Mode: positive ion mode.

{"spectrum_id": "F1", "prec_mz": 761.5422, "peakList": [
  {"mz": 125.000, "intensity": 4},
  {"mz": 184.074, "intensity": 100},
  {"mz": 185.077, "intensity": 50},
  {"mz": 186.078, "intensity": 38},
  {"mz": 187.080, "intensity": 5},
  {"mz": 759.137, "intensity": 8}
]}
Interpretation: Tentative composition C40H78N2O9P+. Confidence 0.79. RT = 6.3 min.
Peak formulas, by exact mass: m/z 184.074 C5H15NO4P+ | m/z 186.078 C11H10N2O+•

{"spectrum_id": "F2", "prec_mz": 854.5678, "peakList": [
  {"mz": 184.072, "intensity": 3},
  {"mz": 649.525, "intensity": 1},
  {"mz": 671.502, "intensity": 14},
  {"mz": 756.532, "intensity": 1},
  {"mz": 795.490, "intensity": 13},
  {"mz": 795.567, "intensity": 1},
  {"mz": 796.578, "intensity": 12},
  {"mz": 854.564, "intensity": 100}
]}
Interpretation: C48H82NNaO8P+; most likely C48H82NO8P as [M+Na]+. No structure assigned. Likely class: Glycerophospholipids. Confidence 0.88. RT = 6.1 min.
Peak formulas, by exact mass: m/z 184.072 C9H12O4+• | m/z 795.490 C45H73NaO8P+ loss of C3H9N | m/z 795.567 C47H81NaO6P+ loss of CHNO2 | m/z 854.564 C48H82NNaO8P+ (precursor)

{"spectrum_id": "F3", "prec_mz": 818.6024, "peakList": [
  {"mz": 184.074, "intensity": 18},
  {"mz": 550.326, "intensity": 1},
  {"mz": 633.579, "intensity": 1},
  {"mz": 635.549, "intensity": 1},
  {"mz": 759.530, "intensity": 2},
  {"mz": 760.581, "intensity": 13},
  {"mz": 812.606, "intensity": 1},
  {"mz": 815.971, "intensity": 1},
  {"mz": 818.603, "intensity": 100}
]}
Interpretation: Probably PC O-40:7, C48H84NO7P, as [M+H]+. Confidence 0.83. RT = 7.1 min.
Peak formulas, by exact mass: m/z 184.074 C5H15NO4P+ | m/z 633.579 C41H77O4+ | m/z 759.530 C45H76O7P+ loss of C3H9N | m/z 760.581 C46H81O6P+• | m/z 818.603 C48H85NO7P+ (precursor)

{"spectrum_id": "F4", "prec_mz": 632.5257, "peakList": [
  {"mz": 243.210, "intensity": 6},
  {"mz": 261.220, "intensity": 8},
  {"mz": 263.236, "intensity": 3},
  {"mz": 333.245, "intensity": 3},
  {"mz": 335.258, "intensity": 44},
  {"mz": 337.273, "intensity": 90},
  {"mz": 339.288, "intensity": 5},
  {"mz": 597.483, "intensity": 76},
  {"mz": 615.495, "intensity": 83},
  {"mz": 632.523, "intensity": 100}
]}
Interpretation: C39H70NO5+; most likely C39H66O5 as [M+NH4]+. No structure assigned. RT = 7.0 min

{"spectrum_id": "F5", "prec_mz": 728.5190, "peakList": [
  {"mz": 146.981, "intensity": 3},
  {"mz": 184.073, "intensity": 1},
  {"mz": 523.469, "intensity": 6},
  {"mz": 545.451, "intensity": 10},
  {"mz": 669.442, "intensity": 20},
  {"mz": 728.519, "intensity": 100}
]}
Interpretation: Tentative composition C38H76NNaO8P+. RT = 6.0 min

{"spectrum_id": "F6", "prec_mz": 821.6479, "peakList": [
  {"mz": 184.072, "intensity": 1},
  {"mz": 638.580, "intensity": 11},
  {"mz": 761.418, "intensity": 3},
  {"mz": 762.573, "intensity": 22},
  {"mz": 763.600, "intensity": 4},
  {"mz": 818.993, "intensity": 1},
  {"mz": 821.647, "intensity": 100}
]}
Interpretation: Tentative composition C46H91N2NaO6P+. This scan alone may not settle the call. RT = 7.7 min

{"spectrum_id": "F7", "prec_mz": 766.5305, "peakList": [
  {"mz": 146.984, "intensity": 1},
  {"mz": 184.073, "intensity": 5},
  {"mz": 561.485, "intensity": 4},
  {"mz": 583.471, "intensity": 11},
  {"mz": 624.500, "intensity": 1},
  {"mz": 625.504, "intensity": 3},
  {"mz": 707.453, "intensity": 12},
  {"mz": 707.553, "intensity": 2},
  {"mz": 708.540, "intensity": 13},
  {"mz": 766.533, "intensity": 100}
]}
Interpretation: Ion formula C41H78NNaO8P+; adduct and structure open. RT = 6.0 min

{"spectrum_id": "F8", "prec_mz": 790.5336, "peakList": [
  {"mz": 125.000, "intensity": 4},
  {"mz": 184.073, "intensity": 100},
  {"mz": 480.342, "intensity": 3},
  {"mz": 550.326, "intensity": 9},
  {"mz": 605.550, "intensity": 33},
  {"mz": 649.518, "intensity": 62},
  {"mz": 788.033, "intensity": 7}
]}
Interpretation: Tentative composition C45H77NO8P+. Likely class: Glycerophospholipids. Confidence 0.89. RT = 6.4 min.
Peak formulas, by exact mass: m/z 184.073 C5H15NO4P+ | m/z 550.326 C30H49NO6P+ | m/z 605.550 C39H73O4+

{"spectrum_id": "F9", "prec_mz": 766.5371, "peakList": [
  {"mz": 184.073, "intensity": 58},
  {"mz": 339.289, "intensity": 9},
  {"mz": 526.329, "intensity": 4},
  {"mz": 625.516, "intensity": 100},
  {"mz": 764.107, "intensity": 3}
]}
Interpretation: Ion formula C43H77NO8P+; adduct and structure open. RT = 6.5 min

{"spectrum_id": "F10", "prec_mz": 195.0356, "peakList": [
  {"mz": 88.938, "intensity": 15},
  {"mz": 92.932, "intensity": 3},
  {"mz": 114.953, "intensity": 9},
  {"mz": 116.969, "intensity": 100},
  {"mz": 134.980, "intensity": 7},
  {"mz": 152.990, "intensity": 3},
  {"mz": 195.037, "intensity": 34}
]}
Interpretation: Likely inorganic or metal-containing ion. Confidence 0.80. RT = 7.7 min

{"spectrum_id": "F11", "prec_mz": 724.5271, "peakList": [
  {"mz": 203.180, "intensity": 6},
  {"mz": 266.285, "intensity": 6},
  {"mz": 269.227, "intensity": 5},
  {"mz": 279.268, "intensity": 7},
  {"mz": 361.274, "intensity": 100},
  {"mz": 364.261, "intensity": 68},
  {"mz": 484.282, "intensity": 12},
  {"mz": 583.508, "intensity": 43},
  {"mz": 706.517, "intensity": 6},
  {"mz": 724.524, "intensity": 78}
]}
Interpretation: Tentatively the lipid PE O-36:5 (C41H74NO7P, [M+H]+). Confidence 0.59. RT = 6.7 min.
Peak formulas, by exact mass: m/z 203.180 C15H23+ | m/z 266.285 C18H36N+ | m/z 269.227 C20H29+ | m/z 279.268 C19H35O+ | m/z 361.274 C23H37O3+ | m/z 364.261 C18H39NO4P+ | m/z 484.282 C25H43NO6P+ | m/z 583.508 C39H67O3+ | m/z 706.517 C41H73NO6P+ loss of H2O | m/z 724.524 C41H75NO7P+ (precursor)

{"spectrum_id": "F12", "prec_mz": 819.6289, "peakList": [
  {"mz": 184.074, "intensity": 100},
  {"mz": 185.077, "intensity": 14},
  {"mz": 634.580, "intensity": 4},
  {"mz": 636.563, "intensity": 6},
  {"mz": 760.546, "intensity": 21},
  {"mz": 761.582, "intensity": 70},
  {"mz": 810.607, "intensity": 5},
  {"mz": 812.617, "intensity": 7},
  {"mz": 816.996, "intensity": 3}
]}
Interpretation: Tentative composition C46H89N2NaO6P+. This ion alone may not settle the call. Confidence 0.55. RT = 7.1 min.
Peak formulas, by exact mass: m/z 761.582 C44H83NaO6P+ loss of C2H6N2

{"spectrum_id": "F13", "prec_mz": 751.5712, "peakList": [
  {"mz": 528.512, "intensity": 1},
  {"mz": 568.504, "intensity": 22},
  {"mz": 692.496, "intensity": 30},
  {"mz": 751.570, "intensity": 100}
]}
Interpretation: C41H81N2NaO6P+; most likely C41H81N2O6P as [M+Na]+. No structure assigned. Likely class: Sphingolipids. Confidence 0.82. RT = 6.1 min.
Peak formulas, by exact mass: m/z 692.496 C38H72NNaO6P+ loss of C3H9N | m/z 751.570 C41H81N2NaO6P+ (precursor)

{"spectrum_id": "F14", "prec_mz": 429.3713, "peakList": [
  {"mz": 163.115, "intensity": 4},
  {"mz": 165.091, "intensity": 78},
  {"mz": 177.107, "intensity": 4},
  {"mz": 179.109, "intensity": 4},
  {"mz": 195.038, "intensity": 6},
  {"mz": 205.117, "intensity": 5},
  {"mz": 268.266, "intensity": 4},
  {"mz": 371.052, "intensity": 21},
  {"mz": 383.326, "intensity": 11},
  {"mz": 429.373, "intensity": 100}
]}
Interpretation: Candidate ion formulas, none certain: C29H49O2+ (23% of fragment height). RT = 7.6 min

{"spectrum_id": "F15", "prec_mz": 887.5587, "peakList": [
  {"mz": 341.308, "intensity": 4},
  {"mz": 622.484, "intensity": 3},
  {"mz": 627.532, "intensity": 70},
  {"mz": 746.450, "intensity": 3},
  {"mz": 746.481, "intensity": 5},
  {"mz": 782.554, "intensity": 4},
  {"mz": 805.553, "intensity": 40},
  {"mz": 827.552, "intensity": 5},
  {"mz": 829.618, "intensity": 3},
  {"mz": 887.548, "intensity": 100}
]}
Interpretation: Tentatively the lipid PI 38:4 (C47H83O13P, [M+H]+). Confidence 0.66. RT = 6.0 min.
Peak formulas, by exact mass: m/z 341.308 C21H41O3+ | m/z 627.532 C41H71O4+

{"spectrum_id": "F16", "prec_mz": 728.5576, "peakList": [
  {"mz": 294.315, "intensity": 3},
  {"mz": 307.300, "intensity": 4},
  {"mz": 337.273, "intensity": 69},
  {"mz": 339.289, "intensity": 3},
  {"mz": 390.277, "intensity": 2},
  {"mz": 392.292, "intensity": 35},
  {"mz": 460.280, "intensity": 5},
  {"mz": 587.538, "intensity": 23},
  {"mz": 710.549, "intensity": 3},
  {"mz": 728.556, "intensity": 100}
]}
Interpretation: Tentatively the lipid PE O-36:3 (C41H78NO7P, [M+H]+). Confidence 0.52. RT = 7.4 min.
Peak formulas, by exact mass: m/z 294.315 C20H40N+ | m/z 307.300 C21H39O+ | m/z 337.273 C21H37O3+ | m/z 339.289 C21H39O3+ | m/z 392.292 C20H43NO4P+ | m/z 460.280 C23H43NO6P+ | m/z 587.538 C39H71O3+ | m/z 728.556 C41H79NO7P+ (precursor)

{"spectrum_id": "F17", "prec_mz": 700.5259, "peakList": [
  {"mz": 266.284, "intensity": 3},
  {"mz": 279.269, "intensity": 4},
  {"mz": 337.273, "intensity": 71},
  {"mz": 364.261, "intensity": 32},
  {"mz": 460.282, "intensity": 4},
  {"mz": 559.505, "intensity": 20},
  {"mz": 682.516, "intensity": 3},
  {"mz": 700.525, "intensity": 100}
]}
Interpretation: Tentatively the lipid PE O-34:3 (C39H74NO7P, [M+H]+). Confidence 0.58. RT = 6.8 min.
Peak formulas, by exact mass: m/z 279.269 C19H35O+ | m/z 337.273 C21H37O3+ | m/z 364.261 C18H39NO4P+ | m/z 460.282 C23H43NO6P+ | m/z 700.525 C39H75NO7P+ (precursor)

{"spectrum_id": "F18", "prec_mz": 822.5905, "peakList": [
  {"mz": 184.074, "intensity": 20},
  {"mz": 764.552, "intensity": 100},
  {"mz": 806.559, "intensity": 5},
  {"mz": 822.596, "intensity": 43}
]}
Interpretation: Tentative composition C47H83NO8P+. What was isolated is the M+2 isotope of that ion. RT = 6.2 min

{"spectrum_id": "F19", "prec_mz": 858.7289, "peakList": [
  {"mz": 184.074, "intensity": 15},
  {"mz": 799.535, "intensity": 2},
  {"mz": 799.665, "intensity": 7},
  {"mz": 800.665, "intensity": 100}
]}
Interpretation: Tentative composition C50H101NO7P+. Confidence 0.70. RT = 7.5 min.
Peak formulas, by exact mass: m/z 184.074 C5H15NO4P+

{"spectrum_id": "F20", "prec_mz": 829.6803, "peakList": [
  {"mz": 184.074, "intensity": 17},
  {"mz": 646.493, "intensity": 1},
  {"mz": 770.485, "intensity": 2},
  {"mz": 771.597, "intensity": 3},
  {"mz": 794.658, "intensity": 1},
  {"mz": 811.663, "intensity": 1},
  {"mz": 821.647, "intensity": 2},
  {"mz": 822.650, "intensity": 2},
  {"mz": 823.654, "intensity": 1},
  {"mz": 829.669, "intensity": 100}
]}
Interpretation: Tentative composition C47H94N2O7P+. This scan alone may not settle the call. Confidence 0.58. RT = 7.6 min.
Peak formulas, by exact mass: m/z 184.074 C5H15NO4P+

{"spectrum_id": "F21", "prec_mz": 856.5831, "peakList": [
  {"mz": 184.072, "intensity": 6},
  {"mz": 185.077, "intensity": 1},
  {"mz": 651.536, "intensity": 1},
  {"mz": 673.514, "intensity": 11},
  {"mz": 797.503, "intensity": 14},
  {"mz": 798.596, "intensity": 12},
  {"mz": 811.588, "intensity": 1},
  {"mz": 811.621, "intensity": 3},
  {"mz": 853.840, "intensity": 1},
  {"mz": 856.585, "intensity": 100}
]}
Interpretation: Ion formula C48H84NNaO8P+; adduct and structure open. RT = 6.9 min

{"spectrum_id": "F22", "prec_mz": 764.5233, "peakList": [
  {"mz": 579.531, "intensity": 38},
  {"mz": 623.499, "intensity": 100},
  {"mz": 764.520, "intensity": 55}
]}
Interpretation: Tentative composition C43H75NO8P+. Likely class: Glycerophospholipids. This scan alone may not settle the call. Confidence 0.86. RT = 6.3 min

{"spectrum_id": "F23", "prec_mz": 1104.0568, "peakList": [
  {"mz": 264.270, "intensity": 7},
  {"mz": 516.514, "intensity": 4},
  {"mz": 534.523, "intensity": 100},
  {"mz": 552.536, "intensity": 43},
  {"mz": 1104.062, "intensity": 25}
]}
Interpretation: Tentative composition C70H139N2O6+. Much of the strong signal is not assigned to this ion. RT = 7.3 min

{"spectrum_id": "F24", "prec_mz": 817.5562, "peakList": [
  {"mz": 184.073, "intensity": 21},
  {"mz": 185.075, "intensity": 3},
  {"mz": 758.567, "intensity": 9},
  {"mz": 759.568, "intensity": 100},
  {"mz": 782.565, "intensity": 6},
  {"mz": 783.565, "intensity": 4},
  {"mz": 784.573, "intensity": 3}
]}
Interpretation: Tentative composition C45H80NNaO8P+. What was isolated is the M+1 isotope of that ion. RT = 6.2 min

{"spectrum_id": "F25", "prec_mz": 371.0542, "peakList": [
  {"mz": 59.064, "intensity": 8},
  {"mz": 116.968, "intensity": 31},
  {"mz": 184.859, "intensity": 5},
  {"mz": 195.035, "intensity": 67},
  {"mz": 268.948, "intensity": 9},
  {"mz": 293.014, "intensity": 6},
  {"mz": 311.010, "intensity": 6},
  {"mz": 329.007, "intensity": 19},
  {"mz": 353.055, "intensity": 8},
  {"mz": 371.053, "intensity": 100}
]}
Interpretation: Likely metal adduct ion. Confidence 0.78. RT = 7.7 min

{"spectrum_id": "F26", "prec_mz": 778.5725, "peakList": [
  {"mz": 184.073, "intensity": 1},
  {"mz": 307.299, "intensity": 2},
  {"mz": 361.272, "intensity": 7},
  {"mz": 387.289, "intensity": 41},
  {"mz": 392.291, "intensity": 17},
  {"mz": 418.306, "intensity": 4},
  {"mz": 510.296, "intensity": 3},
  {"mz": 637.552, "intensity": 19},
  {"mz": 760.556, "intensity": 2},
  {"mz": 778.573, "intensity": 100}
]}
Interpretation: Tentatively the lipid PE O-40:6 (C45H80NO7P, [M+H]+). Confidence 0.55. RT = 7.4 min.
Peak formulas, by exact mass: m/z 361.272 C23H37O3+ | m/z 387.289 C25H39O3+ | m/z 392.291 C20H43NO4P+ | m/z 418.306 C22H45NO4P+ | m/z 510.296 C27H45NO6P+ | m/z 778.573 C45H81NO7P+ (precursor)

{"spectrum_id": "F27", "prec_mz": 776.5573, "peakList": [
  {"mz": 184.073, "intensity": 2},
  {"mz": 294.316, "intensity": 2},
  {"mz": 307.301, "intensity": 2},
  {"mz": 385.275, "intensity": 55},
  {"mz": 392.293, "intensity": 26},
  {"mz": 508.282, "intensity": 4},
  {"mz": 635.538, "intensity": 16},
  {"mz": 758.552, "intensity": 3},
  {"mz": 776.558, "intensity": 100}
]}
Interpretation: Tentatively the lipid PE O-40:7 (C45H78NO7P, [M+H]+). Confidence 0.51. RT = 7.2 min.
Peak formulas, by exact mass: m/z 385.275 C25H37O3+ | m/z 508.282 C27H43NO6P+ | m/z 758.552 C45H77NO6P+ loss of H2O | m/z 776.558 C45H79NO7P+ (precursor)

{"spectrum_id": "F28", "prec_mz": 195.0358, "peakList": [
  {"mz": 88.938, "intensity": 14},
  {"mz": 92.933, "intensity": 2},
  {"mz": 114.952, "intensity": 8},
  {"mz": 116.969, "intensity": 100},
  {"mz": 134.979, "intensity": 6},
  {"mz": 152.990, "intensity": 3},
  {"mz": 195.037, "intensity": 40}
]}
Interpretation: Likely inorganic or metal-containing ion. Confidence 0.80. RT = 7.1 min

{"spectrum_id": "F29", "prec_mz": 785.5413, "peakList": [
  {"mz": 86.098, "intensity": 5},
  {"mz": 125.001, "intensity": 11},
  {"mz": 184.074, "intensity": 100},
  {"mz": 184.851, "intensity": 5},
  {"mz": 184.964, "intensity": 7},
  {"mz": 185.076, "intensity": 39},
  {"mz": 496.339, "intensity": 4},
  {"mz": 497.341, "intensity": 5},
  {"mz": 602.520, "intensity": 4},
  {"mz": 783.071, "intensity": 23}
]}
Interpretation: Tentative composition C42H78N2O9P+. Confidence 0.77. RT = 6.5 min.
Peak formulas, by exact mass: m/z 125.001 C2H6O4P+ | m/z 184.074 C5H15NO4P+ | m/z 497.341 C28H50O5P+

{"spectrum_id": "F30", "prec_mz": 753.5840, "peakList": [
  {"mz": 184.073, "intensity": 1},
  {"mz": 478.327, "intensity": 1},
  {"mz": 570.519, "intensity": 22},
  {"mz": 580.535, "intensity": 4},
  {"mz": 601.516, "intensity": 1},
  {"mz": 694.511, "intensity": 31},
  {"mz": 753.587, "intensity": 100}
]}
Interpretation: C41H83N2NaO6P+; most likely C41H83N2O6P as [M+Na]+. No structure assigned. Likely class: Sphingolipids. Confidence 0.86. RT = 6.6 min.
Peak formulas, by exact mass: m/z 694.511 C38H74NNaO6P+ loss of C3H9N | m/z 753.587 C41H83N2NaO6P+ (precursor)

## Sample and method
Sample origin: Homo sapiens
Study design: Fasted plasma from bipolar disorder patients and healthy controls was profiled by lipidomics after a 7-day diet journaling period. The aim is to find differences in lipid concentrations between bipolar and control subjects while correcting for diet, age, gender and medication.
Run details: clinical group: bipolar disorder (type I); method: positive mode QTOF; material: fasted plasma
Data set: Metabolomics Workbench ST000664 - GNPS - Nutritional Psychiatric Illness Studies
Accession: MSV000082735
